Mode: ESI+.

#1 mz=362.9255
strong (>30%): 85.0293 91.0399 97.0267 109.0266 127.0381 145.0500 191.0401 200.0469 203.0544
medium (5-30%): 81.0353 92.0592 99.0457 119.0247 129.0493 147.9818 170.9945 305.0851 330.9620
Low-mass fragments fit 99.0457 C5H7O2+, 85.0293 C4H5O2+, 81.0353 C5H5O+. No formula scored well. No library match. Observed at 32 s.

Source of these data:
Organism or sample type: Homo sapiens
Acquired on: maXis
Study design: Untargeted LC-MS metabolomics of human breast milk samples to detect maternal drugs and dietary compounds in milk. The runs are milk samples from mothers plus blanks; there is no experimental group design.
Method: RPLC positive mode, maXis impact HD
Material: breast milk
Project: human breast milk metabolomics (positive mode)
Tags: breast milk, prenatal, drugs
